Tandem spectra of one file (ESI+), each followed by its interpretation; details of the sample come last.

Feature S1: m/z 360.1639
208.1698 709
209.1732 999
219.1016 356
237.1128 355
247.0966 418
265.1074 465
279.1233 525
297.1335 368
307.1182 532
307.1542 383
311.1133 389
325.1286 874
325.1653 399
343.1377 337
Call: The ion is C16H26NO8+. (p = 0.98). Elutes at 3.5 min.
Peaks:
208.1698 C13H22NO+
219.1016 C13H15O3+
237.1128 C13H17O4+
247.0966 C14H15O4+
265.1074 C14H17O5+ (C2H9NO3 lost)
279.1233 C15H19O5+ (CH7NO3 lost)
297.1335 C15H21O6+ (CH5NO2 lost)
307.1182 C16H19O6+ (2 H2O + NH3 lost)
311.1133 C15H19O7+ (CH7NO lost)
325.1286 C16H21O7+ (H2O + NH3 lost)

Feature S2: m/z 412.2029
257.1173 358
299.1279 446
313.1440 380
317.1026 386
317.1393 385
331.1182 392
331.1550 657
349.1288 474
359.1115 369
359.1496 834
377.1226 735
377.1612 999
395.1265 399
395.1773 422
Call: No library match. No confident formula. Mass differences fit NH3 to 395.1773. Elutes at 3.6 min.

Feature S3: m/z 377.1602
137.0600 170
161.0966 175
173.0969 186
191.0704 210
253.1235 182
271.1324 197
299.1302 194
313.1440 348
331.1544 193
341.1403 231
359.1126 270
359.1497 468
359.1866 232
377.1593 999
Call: Likely formula C20H24O7 ([M+H]+, ion C20H25O7+). (p = 0.84). Elutes at 3.6 min.
Peaks:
137.0600 C8H9O2+
161.0966 C11H13O+
173.0969 C12H13O+
191.0704 C11H11O3+
253.1235 C17H17O2+
299.1302 C18H19O4+ (C2H6O3 lost)
313.1440 C19H21O4+ (CH2O2 + H2O lost)
331.1544 C19H23O5+ (CH2O2 lost)
341.1403 C20H21O5+ (2 H2O lost)
359.1497 C20H23O6+ (H2O lost)
377.1593 precursor

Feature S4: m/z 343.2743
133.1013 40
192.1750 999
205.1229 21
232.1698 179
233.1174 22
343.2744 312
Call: Likely formula C22H34N2O ([M+H]+, ion C22H35N2O+). (p = 0.80). Elutes at 3.7 min.
Peaks:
133.1013 C10H13+
192.1750 C13H22N+
232.1698 C15H22NO+
343.2744 precursor

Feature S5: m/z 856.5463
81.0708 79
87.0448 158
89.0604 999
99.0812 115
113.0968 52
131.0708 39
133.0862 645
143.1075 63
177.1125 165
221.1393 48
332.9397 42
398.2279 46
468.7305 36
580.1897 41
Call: Ion formula probably C38H82NO19+. Likely class: Organooxygen compounds. (p = 0.66). Elutes at 3.8 min.
Peaks:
81.0708 C6H9+
87.0448 C4H7O2+
89.0604 C4H9O2+
99.0812 C6H11O+
113.0968 C7H13O+
133.0862 C6H13O3+
143.1075 C8H15O2+
177.1125 C8H17O4+
221.1393 C10H21O5+
Ranked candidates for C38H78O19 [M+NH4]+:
CCC(CO)(COCCOCCOCCOCCOCCOCCOCCOCCO)COCCOCCOCCOCCOCCOCCOCCOCCO (in silico) (0.08)
OCCOCCOCCOCCOCCOCCOCCOCCOCCCCOCCOCCOCCOCCOCCOCCOCCOCCOCCO (0.04)
other (0.88)

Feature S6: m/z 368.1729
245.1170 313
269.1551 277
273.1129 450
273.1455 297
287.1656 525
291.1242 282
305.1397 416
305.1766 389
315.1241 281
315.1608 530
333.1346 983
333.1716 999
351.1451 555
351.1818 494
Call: Likely formula C18H22O7 ([M+NH4]+, ion C18H26NO7+). (p = 0.93). Elutes at 4.2 min.
Peaks:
245.1170 C15H17O3+
273.1129 C16H17O4+ (C2H9NO3 lost)
291.1242 C16H19O5+ (C2H7NO2 lost)
305.1397 C17H21O5+ (CH5NO2 lost)
315.1241 C18H19O5+ (2 H2O + NH3 lost)
333.1346 C18H21O6+ (H2O + NH3 lost)
351.1451 C18H23O7+ (NH3 lost)

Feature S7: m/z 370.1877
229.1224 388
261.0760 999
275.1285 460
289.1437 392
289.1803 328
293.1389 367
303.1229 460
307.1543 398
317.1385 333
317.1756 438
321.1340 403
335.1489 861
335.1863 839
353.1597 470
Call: Likely formula C18H24O7 ([M+NH4]+, ion C18H28NO7+). (p = 0.93). Elutes at 4.3 min.
Peaks:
229.1224 C15H17O2+
275.1285 C16H19O4+ (C2H9NO3 lost)
289.1437 C17H21O4+ (CH7NO3 lost)
293.1389 C16H21O5+ (C2H7NO2 lost)
303.1229 C17H19O5+ (CH9NO2 lost)
307.1543 C17H23O5+ (CH5NO2 lost)
317.1385 C18H21O5+ (2 H2O + NH3 lost)
321.1340 C17H21O6+ (CH7NO lost)
335.1489 C18H23O6+ (H2O + NH3 lost)
353.1597 C18H25O7+ (NH3 lost)

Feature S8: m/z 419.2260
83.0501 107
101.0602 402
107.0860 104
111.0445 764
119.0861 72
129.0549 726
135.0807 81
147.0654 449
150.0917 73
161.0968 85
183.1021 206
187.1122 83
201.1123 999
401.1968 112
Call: [M+H]+ of C20H34O9; best candidate, uncertain: (AA-BD)2 linear, O=C(O)CCCCC(=O)OCCCCOC(=O)CCCCC(=O)OCCCCO. (p = 0.58). Elutes at 4.4 min.
Peaks:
83.0501 C5H7O+
101.0602 C5H9O2+
107.0860 C8H11+
111.0445 C6H7O2+
119.0861 C9H11+
129.0549 C6H9O3+
135.0807 C9H11O+
147.0654 C6H11O4+
161.0968 C11H13O+
183.1021 C10H15O3+
187.1122 C13H15O+
201.1123 C10H17O4+
Ranked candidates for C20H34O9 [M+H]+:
(AA-BD)2 linear, O=C(O)CCCCC(=O)OCCCCOC(=O)CCCCC(=O)OCCCCO (0.58)
other (0.42)

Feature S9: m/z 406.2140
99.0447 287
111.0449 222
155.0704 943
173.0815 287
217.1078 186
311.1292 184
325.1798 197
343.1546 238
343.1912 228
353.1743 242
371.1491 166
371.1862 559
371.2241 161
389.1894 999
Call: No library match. No confident formula. Mass differences fit NH3 to 389.1894. Low-mass fragments fit 111.0449 C6H7O2+, 99.0447 C5H7O2+. Elutes at 4.5 min.

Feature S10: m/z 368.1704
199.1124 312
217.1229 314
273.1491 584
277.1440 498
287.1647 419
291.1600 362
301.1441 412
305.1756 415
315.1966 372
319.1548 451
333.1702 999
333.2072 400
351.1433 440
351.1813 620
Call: Ion formula probably C18H26NO7+. (p = 0.61). Elutes at 4.6 min.
Peaks:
199.1124 C14H15O+
217.1229 C14H17O2+
273.1491 C17H21O3+ (CH5NO4 lost)
277.1440 C16H21O4+ (C2H5NO3 lost)
291.1600 C17H23O4+ (CH3NO3 lost)

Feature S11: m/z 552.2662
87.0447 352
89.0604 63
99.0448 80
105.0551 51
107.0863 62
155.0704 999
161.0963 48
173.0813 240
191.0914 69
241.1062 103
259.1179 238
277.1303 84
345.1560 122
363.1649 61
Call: [M+NH4]+ of C24H38O13, probably CC(O)CC(=O)OC(C)CC(=O)OC(C)CC(=O)OC(C)CC(=O)OC(C)CC(=O)OC(C)CC(=O)O. Likely class: Carboxylic acids and derivatives. (p = 0.73). Elutes at 4.6 min.
Peaks:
87.0447 C4H7O2+
89.0604 C4H9O2+
99.0448 C5H7O2+
105.0551 C4H9O3+
107.0863 C8H11+
155.0704 C8H11O3+
161.0963 C11H13O+
173.0813 C8H13O4+
191.0914 C8H15O5+
259.1179 C12H19O6+
277.1303 C12H21O7+
345.1560 C16H25O8+
363.1649 C16H27O9+
Ranked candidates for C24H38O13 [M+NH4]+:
CC(O)CC(=O)OC(C)CC(=O)OC(C)CC(=O)OC(C)CC(=O)OC(C)CC(=O)OC(C)CC(=O)O (0.73)
other (0.27)

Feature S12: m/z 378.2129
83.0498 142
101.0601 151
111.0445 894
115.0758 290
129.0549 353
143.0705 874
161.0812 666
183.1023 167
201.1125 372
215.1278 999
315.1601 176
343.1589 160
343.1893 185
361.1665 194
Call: [M+NH4]+ of C17H28O8; a weak lead is 9-[2-(5-carboxypentanoyloxy)ethoxy]-9-oxononanoic acid, O=C(O)CCCCCCCC(=O)OCCOC(=O)CCCCC(=O)O or something close to it. (p = 0.50). Elutes at 4.6 min.
Peaks:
83.0498 C5H7O+
101.0601 C5H9O2+
111.0445 C6H7O2+
115.0758 C6H11O2+
129.0549 C6H9O3+
143.0705 C7H11O3+
161.0812 C7H13O4+
183.1023 C10H15O3+
201.1125 C10H17O4+
215.1278 C11H19O4+

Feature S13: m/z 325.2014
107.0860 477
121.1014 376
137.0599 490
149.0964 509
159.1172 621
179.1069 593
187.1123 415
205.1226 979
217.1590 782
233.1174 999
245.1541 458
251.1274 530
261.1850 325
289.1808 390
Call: The ion is C18H29O5+. (p = 1.00). Elutes at 4.7 min.
Peaks:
107.0860 C8H11+
121.1014 C9H13+
137.0599 C8H9O2+
149.0964 C10H13O+
159.1172 C12H15+
179.1069 C11H15O2+
205.1226 C13H17O2+
217.1590 C15H21O+
245.1541 C16H21O2+ (C2H8O3 lost)
261.1850 C17H25O2+ (CH2O2 + H2O lost)
289.1808 C18H25O3+ (2 H2O lost)

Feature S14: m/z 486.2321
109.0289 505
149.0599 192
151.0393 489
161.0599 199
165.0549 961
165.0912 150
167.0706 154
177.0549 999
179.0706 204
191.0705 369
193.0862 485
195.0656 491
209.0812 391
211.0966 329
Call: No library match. Tentative formulas, best first: C23H36NO10+, score 0.37. Low-mass fragments fit 109.0289 C6H5O2+. Elutes at 4.8 min.

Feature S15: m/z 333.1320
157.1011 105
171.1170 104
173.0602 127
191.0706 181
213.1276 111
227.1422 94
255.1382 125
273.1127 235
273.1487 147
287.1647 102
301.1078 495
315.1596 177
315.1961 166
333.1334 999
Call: Ion formula probably C16H22NaO6+. Another ion of the same compound would help confirm this. (p = 0.76). Elutes at 4.8 min.
Peaks:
157.1011 C12H13+
171.1170 C13H15+
173.0602 C11H9O2+
191.0706 C11H11O3+
213.1276 C15H17O+
227.1422 C14H20NaO+
273.1127 C16H17O4+ (H5NaO2 lost)
333.1334 precursor

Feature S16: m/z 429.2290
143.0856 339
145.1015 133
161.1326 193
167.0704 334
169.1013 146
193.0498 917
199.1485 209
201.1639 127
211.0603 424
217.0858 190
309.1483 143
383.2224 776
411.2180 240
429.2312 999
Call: Ion formula probably C25H33O6+. This scan alone may not settle the call. (p = 0.65). Elutes at 4.8 min.
Peaks:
143.0856 C11H11+
145.1015 C11H13+
161.1326 C12H17+
167.0704 C9H11O3+
169.1013 C13H13+
193.0498 C10H9O4+
199.1485 C15H19+
201.1639 C15H21+
211.0603 C10H11O5+
217.0858 C13H13O3+
309.1483 C20H21O3+
383.2224 C24H31O4+ (CH2O2 lost)
411.2180 C25H31O5+ (H2O lost)
429.2312 precursor

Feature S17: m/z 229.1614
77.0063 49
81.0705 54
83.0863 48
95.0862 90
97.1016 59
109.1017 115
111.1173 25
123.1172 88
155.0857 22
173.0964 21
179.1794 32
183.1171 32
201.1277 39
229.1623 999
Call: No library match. No confident formula. Low-mass fragments fit 123.1172 C9H15+, 111.1173 C8H15+, 109.1017 C8H13+, 97.1016 C7H13+, 95.0862 C7H11+, 83.0863 C6H11+, 81.0705 C6H9+. Elutes at 5.0 min.

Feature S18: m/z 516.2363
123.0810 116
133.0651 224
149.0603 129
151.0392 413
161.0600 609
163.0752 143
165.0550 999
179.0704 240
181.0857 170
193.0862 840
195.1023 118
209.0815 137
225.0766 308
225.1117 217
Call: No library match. No confident formula. Low-mass fragments fit 123.0810 C8H11O+. Elutes at 5.2 min.

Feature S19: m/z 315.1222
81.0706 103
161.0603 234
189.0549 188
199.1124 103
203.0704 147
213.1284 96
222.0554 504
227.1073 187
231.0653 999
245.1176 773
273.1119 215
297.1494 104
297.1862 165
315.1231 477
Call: Ion formula probably C18H19O5+. (p = 0.65). Elutes at 5.2 min.
Peaks:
81.0706 C6H9+
161.0603 C10H9O2+
189.0549 C11H9O3+
199.1124 C14H15O+
203.0704 C12H11O3+
213.1284 C15H17O+
227.1073 C15H15O2+ (C3H4O3 lost)
231.0653 C13H11O4+ (C5H8O lost)
245.1176 C15H17O3+ (C3H2O2 lost)
273.1119 C16H17O4+ (C2H2O lost)
315.1231 precursor
Ranked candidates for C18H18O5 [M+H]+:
CCC(C)C(=O)C1=C2C3=COC(C)=CC3=CC(=O)C2(C)OC1=O (0.10)
other (0.90)

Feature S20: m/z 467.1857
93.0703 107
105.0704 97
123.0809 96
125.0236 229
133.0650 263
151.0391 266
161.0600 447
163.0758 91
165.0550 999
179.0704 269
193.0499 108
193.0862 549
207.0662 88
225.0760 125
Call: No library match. Tentative formulas, best first: C30H27O5+, score 0.63. Under C30H27O5+: fragments: 225.0760 C11H13O5+, 207.0662 C11H11O4+, 193.0862 C11H13O3+, 193.0499 C10H9O4+, 179.0704 C10H11O3+, 165.0550 C9H9O3+, 163.0758 C10H11O2+, 161.0600 C10H9O2+, 151.0391 C8H7O3+, 133.0650 C9H9O+, 125.0236 C6H5O3+, 123.0809 C8H11O+, 105.0704 C8H9+, 93.0703 C7H9+. Elutes at 5.2 min.

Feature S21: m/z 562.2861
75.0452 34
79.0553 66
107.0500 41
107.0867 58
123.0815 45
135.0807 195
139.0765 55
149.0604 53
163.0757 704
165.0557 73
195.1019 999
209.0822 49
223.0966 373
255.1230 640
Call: Ion formula probably C26H44NO12+. (p = 0.67). Elutes at 5.2 min.
Peaks:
79.0553 C6H7+
107.0500 C7H7O+
107.0867 C8H11+
123.0815 C8H11O+
135.0807 C9H11O+
139.0765 C8H11O2+
149.0604 C9H9O2+
163.0757 C10H11O2+
165.0557 C9H9O3+
195.1019 C11H15O3+
209.0822 C11H13O4+
223.0966 C12H15O4+
255.1230 C13H19O5+

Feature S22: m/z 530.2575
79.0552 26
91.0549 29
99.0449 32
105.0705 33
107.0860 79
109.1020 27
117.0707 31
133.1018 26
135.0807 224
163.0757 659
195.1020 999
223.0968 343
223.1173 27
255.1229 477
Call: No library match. Tentative formulas, best first: C29H40NO6S+, score 0.32; C25H40NO11+, score 0.15. Low-mass fragments fit 107.0860 C8H11+. Elutes at 5.2 min.

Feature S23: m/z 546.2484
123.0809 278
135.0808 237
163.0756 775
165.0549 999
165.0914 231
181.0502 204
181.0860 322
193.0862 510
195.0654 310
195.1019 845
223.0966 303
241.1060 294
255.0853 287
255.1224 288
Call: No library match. No confident formula. Low-mass fragments fit 123.0809 C8H11O+. Elutes at 5.2 min.

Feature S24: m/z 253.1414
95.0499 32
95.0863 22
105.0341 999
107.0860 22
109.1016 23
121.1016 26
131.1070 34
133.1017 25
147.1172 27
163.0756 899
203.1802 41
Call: Ion formula probably C12H22NaO4+. The call may need more than this one scan. (p = 0.68). Elutes at 5.2 min.
Peaks:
105.0341 C7H5O+

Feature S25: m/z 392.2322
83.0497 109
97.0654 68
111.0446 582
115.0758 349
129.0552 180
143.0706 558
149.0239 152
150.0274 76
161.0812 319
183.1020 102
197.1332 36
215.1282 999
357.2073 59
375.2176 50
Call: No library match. No confident formula. Low-mass fragments fit 129.0552 C6H9O3+, 111.0446 C6H7O2+, 97.0654 C6H9O+, 83.0497 C5H7O+. Elutes at 5.2 min.

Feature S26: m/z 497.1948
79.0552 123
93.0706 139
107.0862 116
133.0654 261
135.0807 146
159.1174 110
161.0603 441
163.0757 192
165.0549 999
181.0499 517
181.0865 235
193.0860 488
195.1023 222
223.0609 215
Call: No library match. Tentative formulas, best first: C31H29O6+, score 0.20. Low-mass fragments fit 159.1174 C12H15+, 107.0862 C8H11+, 93.0706 C7H9+, 79.0552 C6H7+. Elutes at 5.2 min.

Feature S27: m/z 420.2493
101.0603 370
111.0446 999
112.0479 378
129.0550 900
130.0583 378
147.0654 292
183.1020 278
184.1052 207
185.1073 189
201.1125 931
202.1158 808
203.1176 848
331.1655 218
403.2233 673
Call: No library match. Tentative formulas, best first: C18H40NNaO6P+, score 0.17. Mass differences fit NH3 to 403.2233. Low-mass fragments fit 111.0446 C6H7O2+, 101.0603 C5H9O2+. Elutes at 5.2 min.

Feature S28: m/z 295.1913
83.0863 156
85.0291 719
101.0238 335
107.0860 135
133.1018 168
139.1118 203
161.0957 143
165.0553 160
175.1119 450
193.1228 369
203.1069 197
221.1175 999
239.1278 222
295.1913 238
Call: Likely formula C17H26O4 ([M+H]+, ion C17H27O4+). (p = 0.84). Elutes at 5.3 min.
Peaks:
83.0863 C6H11+
85.0291 C4H5O2+
101.0238 C4H5O3+
107.0860 C8H11+
133.1018 C10H13+
139.1118 C9H15O+
165.0553 C9H9O3+
175.1119 C12H15O+
193.1228 C12H17O2+
221.1175 C13H17O3+ (C4H10O lost)
239.1278 C13H19O4+ (C4H8 lost)
295.1913 precursor

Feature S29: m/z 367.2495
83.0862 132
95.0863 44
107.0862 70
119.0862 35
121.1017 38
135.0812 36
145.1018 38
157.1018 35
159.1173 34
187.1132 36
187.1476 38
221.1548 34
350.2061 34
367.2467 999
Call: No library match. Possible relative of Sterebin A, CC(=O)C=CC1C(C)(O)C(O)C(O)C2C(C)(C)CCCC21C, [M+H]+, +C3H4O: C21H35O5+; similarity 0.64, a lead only. Tentative formulas, best first: C21H35O5+, score 0.36. Low-mass fragments fit 159.1173 C12H15+, 157.1018 C12H13+, 145.1018 C11H13+, 135.0812 C9H11O+, 121.1017 C9H13+, 119.0862 C9H11+, 107.0862 C8H11+, 95.0863 C7H11+, 83.0862 C6H11+. Elutes at 5.3 min.

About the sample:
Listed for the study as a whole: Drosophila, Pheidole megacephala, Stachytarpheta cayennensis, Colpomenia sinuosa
Acquired on: Q Exactive
Extract: methanol (100%)
Material: seawater dissolved organic matter
Method: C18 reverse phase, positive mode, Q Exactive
Latitude and longitude as deposited: 21.59 N, 157.96 W
Project: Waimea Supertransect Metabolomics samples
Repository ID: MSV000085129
